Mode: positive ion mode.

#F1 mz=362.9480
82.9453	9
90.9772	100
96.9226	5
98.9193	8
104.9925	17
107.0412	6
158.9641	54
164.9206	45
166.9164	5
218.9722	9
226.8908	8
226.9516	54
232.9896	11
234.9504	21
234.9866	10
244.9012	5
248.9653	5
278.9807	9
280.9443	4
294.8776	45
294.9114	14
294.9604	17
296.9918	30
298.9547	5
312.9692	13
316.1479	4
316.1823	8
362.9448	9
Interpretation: Likely inorganic or metal-containing ion. RT = 16 s

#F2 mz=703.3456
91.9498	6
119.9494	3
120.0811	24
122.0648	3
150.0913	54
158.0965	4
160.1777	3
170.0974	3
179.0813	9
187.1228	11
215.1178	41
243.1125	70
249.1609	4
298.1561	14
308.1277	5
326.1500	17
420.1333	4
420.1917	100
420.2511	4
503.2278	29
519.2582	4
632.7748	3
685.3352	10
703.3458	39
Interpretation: By mass alone: 120.0811 C8H10N+. Commonly read as 120.0811 (phenylalanine immonium), though other structures fit. Candidate ion formulas, none certain: C36H51N2O12+ 0.15. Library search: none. RT = 216 s

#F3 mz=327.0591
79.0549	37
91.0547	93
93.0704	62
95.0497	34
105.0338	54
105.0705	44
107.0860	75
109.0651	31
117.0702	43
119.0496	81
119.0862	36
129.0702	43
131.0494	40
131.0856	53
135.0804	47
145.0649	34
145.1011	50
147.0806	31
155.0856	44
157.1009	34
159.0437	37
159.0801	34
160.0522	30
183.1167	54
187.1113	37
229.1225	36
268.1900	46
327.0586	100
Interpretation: By mass alone: 119.0862 C9H11+, 117.0702 C9H9+, 107.0860 C8H11+, 105.0705 C8H9+, 95.0497 C6H7O+, 93.0704 C7H9+, 91.0547 C7H7+, 79.0549 C6H7+. Commonly read as 91.0547 (benzyl or tropylium), though other structures fit. Formula: undetermined. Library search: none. RT = 233 s

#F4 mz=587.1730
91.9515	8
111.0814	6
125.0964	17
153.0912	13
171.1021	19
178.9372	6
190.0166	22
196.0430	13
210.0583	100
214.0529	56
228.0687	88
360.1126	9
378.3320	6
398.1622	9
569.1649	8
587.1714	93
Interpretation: By mass alone: 111.0814 C7H11O+. Candidate ion formulas, none certain: C25H35N2O10S2+ 0.18. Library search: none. RT = 234 s

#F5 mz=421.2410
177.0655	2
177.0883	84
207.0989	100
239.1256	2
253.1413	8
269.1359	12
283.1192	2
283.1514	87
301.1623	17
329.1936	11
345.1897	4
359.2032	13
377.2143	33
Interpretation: Likely COCOCN(COC)c1nc(N(COC)COC)nc(N(COC)COC)n1 (C16H32N6O7, [M+H]+). Likely class: Organonitrogen compounds. RT = 249 s.
Structure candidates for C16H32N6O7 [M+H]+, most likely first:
  COCOCN(COC)c1nc(N(COC)COC)nc(N(COC)COC)n1, p=0.75
  other, p=0.25
Peak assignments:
  377.2143 C14H29N6O6+ (C2H4O lost)
  359.2032 C14H27N6O5+ from *CN(COC)c1nc(N(COC)COC)nc(N(COC)COC)n1
  345.1897 C13H25N6O5+ from *N(COC)c1nc(N(COC)COC)nc(N(COC)COC)n1
  329.1936 C13H25N6O4+ (C3H8O3 lost)
  301.1623 C11H21N6O4+
  283.1514 C10H23N2O7+
  269.1359 C9H21N2O7+
  253.1413 C9H21N2O6+

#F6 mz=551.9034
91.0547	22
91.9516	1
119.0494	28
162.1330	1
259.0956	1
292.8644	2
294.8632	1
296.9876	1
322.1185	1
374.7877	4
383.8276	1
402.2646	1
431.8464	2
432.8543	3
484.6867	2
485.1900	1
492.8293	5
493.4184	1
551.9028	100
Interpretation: Losses from the precursor: C3H9N to 492.8293. By mass alone: 91.0547 C7H7+. Commonly read as 91.0547 (benzyl or tropylium), though other structures fit. Formula: undetermined. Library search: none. RT = 255 s

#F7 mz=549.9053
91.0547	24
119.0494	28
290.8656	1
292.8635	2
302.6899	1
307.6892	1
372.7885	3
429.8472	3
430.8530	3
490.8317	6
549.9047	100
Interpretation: Losses from the precursor: C3H9N to 490.8317. By mass alone: 91.0547 C7H7+. Commonly read as 91.0547 (benzyl or tropylium), though other structures fit. Formula: undetermined. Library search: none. RT = 256 s

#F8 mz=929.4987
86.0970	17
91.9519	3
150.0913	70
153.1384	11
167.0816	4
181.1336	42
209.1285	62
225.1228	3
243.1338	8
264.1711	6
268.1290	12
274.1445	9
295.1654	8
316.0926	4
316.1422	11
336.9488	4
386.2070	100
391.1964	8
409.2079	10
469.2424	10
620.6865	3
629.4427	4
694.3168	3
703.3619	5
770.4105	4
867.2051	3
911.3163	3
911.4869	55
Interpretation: By mass alone: 153.1384 C9H17N2+, 86.0970 C5H12N+. Commonly read as 86.0970 (leucine or isoleucine immonium), though other structures fit. Formula: undetermined. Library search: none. RT = 256 s

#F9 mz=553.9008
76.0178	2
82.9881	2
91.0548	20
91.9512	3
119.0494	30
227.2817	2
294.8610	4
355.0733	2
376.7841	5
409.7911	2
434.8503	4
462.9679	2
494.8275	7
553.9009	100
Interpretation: Losses from the precursor: C3H9N to 494.8275. By mass alone: 91.0548 C7H7+. Commonly read as 91.0548 (benzyl or tropylium), though other structures fit. Formula: undetermined. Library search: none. RT = 260 s

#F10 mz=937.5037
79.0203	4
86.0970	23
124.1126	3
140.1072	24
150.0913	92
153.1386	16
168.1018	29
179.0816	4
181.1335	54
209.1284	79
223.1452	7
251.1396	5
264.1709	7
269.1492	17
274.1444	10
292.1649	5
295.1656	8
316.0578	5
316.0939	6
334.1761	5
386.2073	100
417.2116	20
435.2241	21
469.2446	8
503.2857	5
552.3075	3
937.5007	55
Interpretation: Ion formula probably C47H69N8O12+. RT = 266 s.
Peak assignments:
  937.5007 precursor
  295.1656 C15H23N2O4+
  274.1444 C16H20NO3+
  264.1709 C14H22N3O2+
  251.1396 C13H19N2O3+
  223.1452 C12H19N2O2+
  209.1284 C11H17N2O2+
  181.1335 C10H17N2O+
  179.0816 C9H11N2O2+
  168.1018 C9H14NO2+
  153.1386 C9H17N2+
  150.0913 C9H12NO+
  140.1072 C8H14NO+
  86.0970 C5H12N+

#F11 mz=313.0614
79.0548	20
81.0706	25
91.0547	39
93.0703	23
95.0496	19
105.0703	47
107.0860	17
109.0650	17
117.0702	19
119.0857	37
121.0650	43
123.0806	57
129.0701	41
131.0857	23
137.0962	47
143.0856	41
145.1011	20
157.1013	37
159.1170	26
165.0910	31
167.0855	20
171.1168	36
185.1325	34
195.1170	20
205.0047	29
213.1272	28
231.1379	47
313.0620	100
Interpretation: By mass alone: 143.0856 C11H11+, 131.0857 C10H11+, 129.0701 C10H9+, 117.0702 C9H9+, 107.0860 C8H11+, 105.0703 C8H9+, 93.0703 C7H9+, 91.0547 C7H7+, 81.0706 C6H9+, 79.0548 C6H7+. Commonly read as 91.0547 (benzyl or tropylium), though other structures fit. Formula: undetermined. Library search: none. RT = 274 s

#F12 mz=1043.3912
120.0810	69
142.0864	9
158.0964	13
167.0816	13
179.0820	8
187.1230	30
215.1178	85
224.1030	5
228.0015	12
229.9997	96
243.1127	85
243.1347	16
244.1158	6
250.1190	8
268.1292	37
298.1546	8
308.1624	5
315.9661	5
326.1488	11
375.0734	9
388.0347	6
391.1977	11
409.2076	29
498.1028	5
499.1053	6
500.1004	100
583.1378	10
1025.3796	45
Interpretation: Losses from the precursor: H2O to 1025.3796. By mass alone: 158.0964 C11H12N+, 120.0810 C8H10N+. Commonly read as 120.0810 (phenylalanine immonium), though other structures fit. Formula: undetermined. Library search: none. RT = 278 s

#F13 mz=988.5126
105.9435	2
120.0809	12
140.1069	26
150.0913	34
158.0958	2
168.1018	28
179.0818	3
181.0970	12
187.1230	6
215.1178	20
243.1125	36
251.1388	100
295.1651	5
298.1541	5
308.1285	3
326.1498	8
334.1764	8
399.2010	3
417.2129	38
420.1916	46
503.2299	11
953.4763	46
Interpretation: Losses from the precursor: H2O + NH3 to 953.4763. By mass alone: 120.0809 C8H10N+. Formula: undetermined. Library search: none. RT = 281 s

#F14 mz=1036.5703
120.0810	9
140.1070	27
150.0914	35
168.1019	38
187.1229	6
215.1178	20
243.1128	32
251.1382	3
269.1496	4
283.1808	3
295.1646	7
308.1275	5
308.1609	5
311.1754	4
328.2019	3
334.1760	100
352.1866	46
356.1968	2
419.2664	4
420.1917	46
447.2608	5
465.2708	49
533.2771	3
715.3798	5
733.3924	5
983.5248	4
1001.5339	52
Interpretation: Losses from the precursor: H2O + NH3 to 1001.5339. By mass alone: 120.0810 C8H10N+. Formula: undetermined. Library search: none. RT = 288 s

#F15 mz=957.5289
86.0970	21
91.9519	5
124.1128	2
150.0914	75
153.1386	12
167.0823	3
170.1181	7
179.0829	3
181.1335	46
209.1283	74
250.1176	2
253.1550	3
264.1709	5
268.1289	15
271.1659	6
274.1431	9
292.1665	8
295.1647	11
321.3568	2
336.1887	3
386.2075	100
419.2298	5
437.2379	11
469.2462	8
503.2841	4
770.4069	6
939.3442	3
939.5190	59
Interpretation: Losses from the precursor: H2O to 939.5190. By mass alone: 153.1386 C9H17N2+, 86.0970 C5H12N+. Commonly read as 86.0970 (leucine or isoleucine immonium), though other structures fit. Formula: undetermined. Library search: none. RT = 288 s

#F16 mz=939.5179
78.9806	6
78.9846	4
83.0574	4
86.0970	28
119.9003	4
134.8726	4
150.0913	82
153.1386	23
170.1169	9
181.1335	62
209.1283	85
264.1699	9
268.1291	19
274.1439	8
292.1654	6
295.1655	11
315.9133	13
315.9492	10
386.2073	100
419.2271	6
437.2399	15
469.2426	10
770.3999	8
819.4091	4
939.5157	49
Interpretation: By mass alone: 153.1386 C9H17N2+, 86.0970 C5H12N+. Commonly read as 86.0970 (leucine or isoleucine immonium), though other structures fit. Formula: undetermined. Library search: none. RT = 289 s

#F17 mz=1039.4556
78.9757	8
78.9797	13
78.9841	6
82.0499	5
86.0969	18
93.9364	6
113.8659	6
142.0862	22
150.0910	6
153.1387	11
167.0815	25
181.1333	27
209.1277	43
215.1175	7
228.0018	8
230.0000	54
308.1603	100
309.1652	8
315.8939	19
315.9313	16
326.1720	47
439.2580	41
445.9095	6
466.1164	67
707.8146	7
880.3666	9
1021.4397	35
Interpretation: By mass alone: 153.1387 C9H17N2+, 86.0969 C5H12N+. Commonly read as 86.0969 (leucine or isoleucine immonium), though other structures fit. Formula: undetermined. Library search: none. RT = 291 s

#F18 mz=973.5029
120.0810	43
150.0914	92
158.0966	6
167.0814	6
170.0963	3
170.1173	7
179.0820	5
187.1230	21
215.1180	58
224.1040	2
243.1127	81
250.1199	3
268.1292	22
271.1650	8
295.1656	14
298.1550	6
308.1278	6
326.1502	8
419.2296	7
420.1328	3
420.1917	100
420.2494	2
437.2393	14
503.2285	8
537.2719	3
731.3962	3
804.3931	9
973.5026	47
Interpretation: By mass alone: 158.0966 C11H12N+, 120.0810 C8H10N+. Commonly read as 120.0810 (phenylalanine immonium), though other structures fit. Formula: undetermined. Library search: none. RT = 293 s

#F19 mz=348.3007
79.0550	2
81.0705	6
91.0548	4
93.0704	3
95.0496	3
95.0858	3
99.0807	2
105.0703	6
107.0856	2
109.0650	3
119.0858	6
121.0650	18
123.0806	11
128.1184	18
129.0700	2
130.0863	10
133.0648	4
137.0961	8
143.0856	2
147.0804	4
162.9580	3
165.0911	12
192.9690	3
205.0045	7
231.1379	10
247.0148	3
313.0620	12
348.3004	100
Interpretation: By mass alone: 143.0856 C11H11+, 129.0700 C10H9+, 128.1184 C6H14N3+, 119.0858 C9H11+, 107.0856 C8H11+, 105.0703 C8H9+, 95.0858 C7H11+, 93.0704 C7H9+, 91.0548 C7H7+, 81.0705 C6H9+, 79.0550 C6H7+. Commonly read as 91.0548 (benzyl or tropylium), though other structures fit. Formula: undetermined. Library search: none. RT = 293 s

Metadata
Organism: Rivularia
Instrument: Q Exactive
This injection: method: metabolomics LC-MS/MS, positive mode, Q Exactive
Dataset: Native Metabolomics Protease Inhibitor Screening of Cyanobacteria Extracts
Accession: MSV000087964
